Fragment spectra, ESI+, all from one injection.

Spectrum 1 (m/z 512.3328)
  71.086/4% (C5H11+)
  81.070/6% (C6H9+)
  95.061/6% (C5H7N2+)
  95.086/4% (C7H11+)
  110.071/64% (C5H8N3+)
  112.087/7% (C5H10N3+)
  156.077/42% (C6H10N3O2+)
  193.123/6%
  414.336/5%
  423.337/10%
  448.316/10% (C25H42N3O4+ loss of CH2O2 + H2O)
  466.328/16% (C25H44N3O5+ loss of CH2O2)
  494.324/17% (C26H44N3O6+ loss of H2O)
  512.333/100% (C26H46N3O7+ precursor)
Identity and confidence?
C26H46N3O7+; most likely C26H45N3O7 as [M+H]+. No structure assigned. RT = 4.3 min

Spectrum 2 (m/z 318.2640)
  60.045/70% (C2H6NO+)
  70.065/18% (C4H8N+)
  81.070/22% (C6H9+)
  95.086/22% (C7H11+)
  109.101/11% (C8H13+)
  230.137/36%
  258.132/17%
  264.232/35% (C17H30NO+ loss of 3 H2O)
  272.148/19%
  282.243/43% (C17H32NO2+ loss of 2 H2O)
  290.158/21%
  300.141/15%
  300.253/50% (C17H34NO3+ loss of H2O)
  318.264/100% (C17H36NO4+ precursor)
Best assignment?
Tentatively the lipid Cer 17:0;O3 (C17H35NO4, [M+H]+). RT = 4.3 min

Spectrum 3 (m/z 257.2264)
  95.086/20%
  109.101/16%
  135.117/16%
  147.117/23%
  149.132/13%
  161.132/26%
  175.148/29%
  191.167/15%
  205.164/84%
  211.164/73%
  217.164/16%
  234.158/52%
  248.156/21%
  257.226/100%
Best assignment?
C19H29+; most likely C19H32O2 as [M+H-2H2O]+. No structure assigned. Much of the strong signal is not assigned to this ion. RT = 4.3 min

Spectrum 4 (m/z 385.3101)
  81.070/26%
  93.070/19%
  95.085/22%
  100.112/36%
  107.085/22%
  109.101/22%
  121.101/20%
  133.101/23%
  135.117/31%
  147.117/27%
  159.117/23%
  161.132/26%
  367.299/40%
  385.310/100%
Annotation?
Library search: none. Formula: undetermined. Precursor loses H2O to 367.299. By mass alone: 161.132 C12H17+, 159.117 C12H15+, 147.117 C11H15+, 133.101 C10H13+, 109.101 C8H13+, 107.085 C8H11+, 100.112 C6H14N+, 95.085 C7H11+, 93.070 C7H9+, 81.070 C6H9+. RT = 4.3 min

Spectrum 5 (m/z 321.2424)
  67.055/32% (C5H7+)
  69.070/62% (C5H9+)
  79.054/21% (C6H7+)
  81.070/47% (C6H9+)
  93.070/29% (C7H9+)
  95.085/32% (C7H11+)
  97.065/31% (C6H9O+)
  105.070/27% (C8H9+)
  119.086/24% (C9H11+)
  133.101/32% (C10H13+ loss of C10H20O3)
  145.101/26% (C11H13+ loss of C9H20O3)
  159.117/21% (C12H15+ loss of C8H18O3)
  275.200/59% (C18H27O2+ loss of C2H6O)
  321.243/100% (C20H33O3+ precursor)
Best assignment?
Tentatively the lipid FA 18:4;O ethyl ester (C20H32O3, [M+H]+). RT = 4.3 min

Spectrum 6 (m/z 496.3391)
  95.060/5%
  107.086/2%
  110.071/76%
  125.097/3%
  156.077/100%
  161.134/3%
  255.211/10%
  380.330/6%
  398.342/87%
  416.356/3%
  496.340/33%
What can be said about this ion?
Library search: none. Formula: undetermined. By mass alone: 156.077 C6H10N3O2+, 110.071 C5H8N3+. RT = 4.3 min

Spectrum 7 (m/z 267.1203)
  67.054/11% (C5H7+)
  79.054/4% (C6H7+ loss of C6H13NaO5)
  81.070/12% (C6H9+ loss of C6H11NaO5)
  93.070/7% (C7H9+ loss of C5H11NaO5)
  95.086/11% (C7H11+ loss of C5H9NaO5)
  107.085/6% (C8H11+ loss of C4H9NaO5)
  109.101/9% (C8H13+ loss of C4H7NaO5)
  121.101/12%
  135.117/24%
  149.132/13% (C11H17+ loss of CH3NaO5)
  221.153/4%
  231.211/7%
  249.221/11%
  267.120/100% (C12H20NaO5+ precursor)
What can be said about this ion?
Ion formula probably C12H20NaO5+. This spectrum alone may not be enough to confirm it. RT = 4.3 min

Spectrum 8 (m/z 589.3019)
  84.081/7% (C5H10N+)
  299.139/15% (C17H19N2O3+)
  301.154/7% (C17H21N2O3+)
  333.183/23% (C21H23N3O+•)
  346.191/46% (C22H24N3O+)
  348.207/48% (C22H26N3O+)
  392.198/17%
  405.204/10% (C24H27N3O3+•)
  406.213/21% (C24H28N3O3+ loss of C9H13NO3)
  421.236/20% (C27H33O4+ loss of C6H8N4O2)
  447.216/8% (C28H31O5+ loss of C5H10N4O)
  464.218/100% (C26H30N3O5+ loss of C7H11NO)
  465.226/46%
  589.298/18% (C33H41N4O6+ precursor)
Identity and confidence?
C33H41N4O6+; most likely C33H40N4O6 as [M+H]+. No structure assigned. Likely class: Tetrapyrroles and derivatives. RT = 4.4 min.
Structure candidates for C33H40N4O6 [M+H]+, most likely first: CC=C1C(=CC2=NC(=Cc3[nH]c(CC4NC(=O)C(CC)=C4C)c(C)c3CCC(=O)O)C(CCC(=O)O)=C2C)NC(=O)C1C (in silico) 0.10; something else 0.90

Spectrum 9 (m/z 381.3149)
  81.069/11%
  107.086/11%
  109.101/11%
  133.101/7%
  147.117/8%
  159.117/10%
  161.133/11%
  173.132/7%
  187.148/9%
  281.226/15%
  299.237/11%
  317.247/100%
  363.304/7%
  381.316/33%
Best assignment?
Ion formula probably C27H41O+. Possibly formed in the source. RT = 4.4 min

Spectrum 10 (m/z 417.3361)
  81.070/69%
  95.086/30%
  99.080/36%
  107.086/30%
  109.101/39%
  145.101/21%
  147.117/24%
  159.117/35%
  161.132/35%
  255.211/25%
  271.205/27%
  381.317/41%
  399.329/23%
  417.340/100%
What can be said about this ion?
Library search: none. Formula: undetermined. By mass alone: 161.132 C12H17+, 159.117 C12H15+, 147.117 C11H15+, 145.101 C11H13+, 109.101 C8H13+, 107.086 C8H11+, 99.080 C6H11O+, 95.086 C7H11+, 81.070 C6H9+. RT = 4.4 min

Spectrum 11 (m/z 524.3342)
  60.081/4% (C3H10N+)
  86.097/19% (C5H12N+)
  88.039/4%
  104.107/36% (C5H14NO+)
  107.049/2%
  116.034/4% (C4H6NO3+)
  125.000/6% (C2H6O4P+)
  134.045/26% (C4H8NO4+)
  184.073/100% (C5H15NO4P+)
  212.105/6% (C7H19NO4P+)
  355.263/5% (C24H35O2+ loss of CH16NO6P)
  366.202/4%
  506.324/6% (C25H49NO7P+ loss of H2O)
Best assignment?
C25H51NO8P+; most likely C25H50NO8P as [M+H]+. No structure assigned. Likely class: Glycerophospholipids. RT = 4.4 min

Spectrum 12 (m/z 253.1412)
  55.055/6% (C4H7+ loss of C8H15NaO4)
  69.070/5% (C5H9+ loss of C7H13NaO4)
  81.070/6% (C6H9+ loss of C6H13NaO4)
  91.054/6% (C7H7+ loss of C5H15NaO4)
  109.101/9% (C8H13+ loss of C4H9NaO4)
  135.117/5%
  143.085/15% (C11H11+ loss of CH11NaO4)
  159.117/7% (C12H15+ loss of H7NaO4)
  169.101/6%
  171.116/9%
  179.071/7%
  179.107/17% (C11H15O2+ loss of CH7NaO2)
  227.200/5%
  253.141/100% (C12H22NaO4+ precursor)
Best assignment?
Ion formula probably C12H22NaO4+. This scan alone may not settle the call. RT = 4.5 min.
Structure candidates for C12H22O4 [M+Na]+, most likely first: Dodecanedioic acid, O=C(O)CCCCCCCCCCC(=O)O 0.18; something else 0.82

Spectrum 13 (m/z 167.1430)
  55.055/18% (C4H7+ loss of C7H12O)
  69.070/50% (C5H9+ loss of C6H10O)
  81.070/31% (C6H9+ loss of C5H10O)
  83.086/45% (C6H11+ loss of C5H8O)
  84.960/77%
  93.070/42% (C7H9+ loss of C4H10O)
  95.085/22% (C7H11+ loss of C4H8O)
  102.970/18%
  107.085/50% (C8H11+ loss of C3H8O)
  109.101/22% (C8H13+ loss of C3H6O)
  111.080/19% (C7H11O+ loss of C4H8)
  121.101/31%
  149.133/80% (C11H17+ loss of H2O)
  167.143/100% (C11H19O+ precursor)
Which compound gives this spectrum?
Tentatively the lipid FA 11:1 (C11H20O2, [M+H-H2O]+). RT = 4.5 min

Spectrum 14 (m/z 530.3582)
  81.070/3%
  110.071/60% (C5H8N3+)
  130.086/4%
  156.077/100% (C6H10N3O2+)
  300.180/5% (C15H26NO5+)
  321.257/4%
  375.958/2%
  448.333/4% (C29H42N3O+ loss of CH6O4)
  459.930/2%
  494.337/16% (C30H44N3O3+ loss of 2 H2O)
  512.348/19% (C30H46N3O4+ loss of H2O)
  530.359/38% (C30H48N3O5+ precursor)
Best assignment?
Likely His-CDCA, CC(CCC(=O)NC(Cc1cnc[nH]1)C(=O)O)C1CCC2C3C(O)CC4CC(O)CCC4(C)C3CCC12C or a close isomer (C30H47N3O5, [M+H]+). Likely class: Steroids and steroid derivatives. RT = 4.5 min

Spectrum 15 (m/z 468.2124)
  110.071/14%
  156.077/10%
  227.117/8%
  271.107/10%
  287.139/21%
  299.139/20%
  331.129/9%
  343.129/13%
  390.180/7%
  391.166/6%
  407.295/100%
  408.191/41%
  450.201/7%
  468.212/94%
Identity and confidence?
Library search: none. Formula: undetermined. Precursor loses C2H4O2 to 408.191. By mass alone: 156.077 C6H10N3O2+, 110.071 C5H8N3+. RT = 4.5 min

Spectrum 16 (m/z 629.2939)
  84.081/7% (C5H10N+)
  115.903/3%
  147.065/4% (C6H11O4+)
  171.065/7% (C8H11O4+)
  188.068/5% (C9H11NNaO2+)
  295.142/12% (C16H20N2NaO2+)
  313.152/100% (C16H22N2NaO3+)
  381.142/32% (C19H22N2NaO5+)
  382.149/6%
  402.212/3%
  513.687/3%
  629.295/11% (C33H42N4NaO7+ precursor)
What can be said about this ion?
C33H42N4NaO7+; most likely C33H42N4O7 as [M+Na]+. No structure assigned. Likely class: Tetrapyrroles and derivatives. RT = 4.5 min

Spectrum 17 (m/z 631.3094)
  84.081/4%
  147.065/4% (C6H11O4+)
  148.073/6% (C7H11NNaO+)
  171.066/5%
  188.068/6% (C9H11NNaO2+)
  295.141/19% (C13H19N4O4+)
  297.156/4% (C13H21N4O4+)
  313.152/100% (C16H22N2NaO3+)
  314.154/6%
  315.167/76% (C16H24N2NaO3+)
  339.133/13% (C19H19N2O4+)
  381.141/9%
  390.218/5%
  631.308/16% (C33H44N4NaO7+ precursor)
What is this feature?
Ion formula probably C33H44N4NaO7+. RT = 4.5 min

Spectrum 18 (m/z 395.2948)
  81.070/15% (C6H9+)
  95.086/13% (C7H11+)
  107.085/20% (C8H11+)
  134.096/35%
  145.101/19% (C11H13+)
  147.117/17% (C11H15+)
  157.101/14% (C12H13+)
  159.117/14% (C12H15+)
  183.117/12% (C14H15+)
  197.130/23%
  211.148/13% (C16H19+ loss of C11H20O2)
  253.195/23% (C19H25+ loss of C8H14O2)
  377.284/18% (C27H37O+ loss of H2O)
  395.294/100% (C27H39O2+ precursor)
Annotation?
Ion formula probably C27H39O2+. RT = 4.6 min.
Structure candidates for C27H40O3 [M+H-H2O]+, most likely first: Calcipotriol, C=C1C(=CC=C2CCCC3(C)C2CCC3C(C)C=CC(O)C2CC2)CC(O)CC1O 0.11; something else 0.89

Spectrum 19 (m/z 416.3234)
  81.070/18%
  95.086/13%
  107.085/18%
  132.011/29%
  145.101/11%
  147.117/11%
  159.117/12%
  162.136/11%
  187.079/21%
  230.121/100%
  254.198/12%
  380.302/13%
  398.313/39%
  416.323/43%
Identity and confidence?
Ion formula probably C27H43O3+. What was isolated is the M+1 isotope of that ion. RT = 4.6 min

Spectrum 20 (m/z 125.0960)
  55.018/12% (C3H3O+ loss of C5H10)
  55.055/71% (C4H7+ loss of C4H6O)
  67.055/10% (C5H7+ loss of C3H6O)
  69.034/5% (C4H5O+ loss of C4H8)
  69.070/17% (C5H9+ loss of C3H4O)
  79.054/17% (C6H7+ loss of C2H6O)
  81.070/32% (C6H9+ loss of C2H4O)
  83.049/9% (C5H7O+ loss of C3H6)
  83.086/9% (C6H11+ loss of C2H2O)
  84.960/8%
  91.054/3% (C7H7+ loss of CH6O)
  97.101/28% (C7H13+ loss of CO)
  107.085/17% (C8H11+ loss of H2O)
  125.096/100% (C8H13O+ precursor)
Best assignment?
C8H13O+; most likely C8H12O as [M+H]+. No structure assigned. RT = 4.6 min

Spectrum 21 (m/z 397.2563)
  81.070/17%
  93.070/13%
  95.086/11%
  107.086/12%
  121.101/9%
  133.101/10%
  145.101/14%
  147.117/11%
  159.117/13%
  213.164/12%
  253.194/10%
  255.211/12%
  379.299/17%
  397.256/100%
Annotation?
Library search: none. Formula: undetermined. By mass alone: 159.117 C12H15+, 147.117 C11H15+, 145.101 C11H13+, 133.101 C10H13+, 107.086 C8H11+, 95.086 C7H11+, 93.070 C7H9+, 81.070 C6H9+. RT = 4.6 min

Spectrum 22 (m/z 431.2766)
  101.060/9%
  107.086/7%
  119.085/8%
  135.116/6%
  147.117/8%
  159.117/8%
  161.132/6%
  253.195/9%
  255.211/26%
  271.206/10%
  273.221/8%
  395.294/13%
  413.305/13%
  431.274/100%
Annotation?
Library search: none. Formula: undetermined. By mass alone: 161.132 C12H17+, 159.117 C12H15+, 147.117 C11H15+, 119.085 C9H11+, 107.086 C8H11+, 101.060 C5H9O2+. RT = 4.6 min

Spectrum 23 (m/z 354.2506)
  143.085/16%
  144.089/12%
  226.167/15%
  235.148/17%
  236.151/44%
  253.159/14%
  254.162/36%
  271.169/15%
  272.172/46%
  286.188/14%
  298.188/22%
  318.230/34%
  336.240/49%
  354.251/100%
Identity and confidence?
Composition C24H33O2+; not identified further. What was isolated is the M+1 isotope of that ion. RT = 4.6 min

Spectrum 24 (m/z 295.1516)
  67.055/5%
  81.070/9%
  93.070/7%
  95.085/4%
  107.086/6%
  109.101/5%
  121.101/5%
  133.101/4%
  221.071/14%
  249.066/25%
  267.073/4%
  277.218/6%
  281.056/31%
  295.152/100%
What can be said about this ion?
Ion formula probably C14H24NaO5+. Another ion of the same compound would help confirm this. RT = 4.6 min

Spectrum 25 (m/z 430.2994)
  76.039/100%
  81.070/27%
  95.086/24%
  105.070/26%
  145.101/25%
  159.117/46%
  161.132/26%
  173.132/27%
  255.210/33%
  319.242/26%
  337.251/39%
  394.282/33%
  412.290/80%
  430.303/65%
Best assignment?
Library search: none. Formula: undetermined. By mass alone: 173.132 C13H17+, 161.132 C12H17+, 159.117 C12H15+, 145.101 C11H13+, 105.070 C8H9+, 95.086 C7H11+, 81.070 C6H9+, 76.039 C2H6NO2+. RT = 4.7 min

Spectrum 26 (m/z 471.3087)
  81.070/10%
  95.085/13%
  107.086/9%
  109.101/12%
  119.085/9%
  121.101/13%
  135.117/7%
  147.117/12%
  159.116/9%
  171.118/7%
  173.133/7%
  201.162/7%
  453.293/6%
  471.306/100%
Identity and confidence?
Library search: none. Formula: undetermined. By mass alone: 173.133 C13H17+, 159.116 C12H15+, 147.117 C11H15+, 119.085 C9H11+, 109.101 C8H13+, 107.086 C8H11+, 95.085 C7H11+, 81.070 C6H9+. RT = 4.7 min

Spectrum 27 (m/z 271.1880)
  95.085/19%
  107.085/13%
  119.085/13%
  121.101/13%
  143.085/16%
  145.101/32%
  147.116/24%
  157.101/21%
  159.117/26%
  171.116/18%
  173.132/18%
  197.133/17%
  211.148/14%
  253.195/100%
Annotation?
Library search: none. Formula: undetermined. By mass alone: 107.085 C8H11+. RT = 4.7 min

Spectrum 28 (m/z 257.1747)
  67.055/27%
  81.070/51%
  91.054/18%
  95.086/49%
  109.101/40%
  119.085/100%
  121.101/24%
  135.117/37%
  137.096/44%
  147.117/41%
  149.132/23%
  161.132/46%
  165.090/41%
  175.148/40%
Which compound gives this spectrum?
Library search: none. Formula: undetermined. By mass alone: 149.132 C11H17+, 137.096 C9H13O+, 109.101 C8H13+, 95.086 C7H11+, 81.070 C6H9+, 67.055 C5H7+. RT = 4.7 min

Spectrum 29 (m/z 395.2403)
  81.070/28% (C6H9+)
  95.086/22% (C7H11+)
  105.070/18% (C8H9+)
  107.086/18% (C8H11+)
  119.086/17% (C9H11+)
  121.101/17%
  135.117/17%
  145.101/20% (C11H13+)
  157.101/19% (C12H13+)
  159.117/22% (C12H15+)
  185.132/17% (C14H17+)
  201.163/18% (C15H21+ loss of C5H15NaO6)
  253.195/19% (C19H25+ loss of CH11NaO6)
  395.240/100% (C20H36NaO6+ precursor)
Annotation?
C20H36NaO6+; most likely C20H36O6 as [M+Na]+. No structure assigned. RT = 4.7 min

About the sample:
Source given for the study: environmental samples
MS platform: Q Exactive
Method: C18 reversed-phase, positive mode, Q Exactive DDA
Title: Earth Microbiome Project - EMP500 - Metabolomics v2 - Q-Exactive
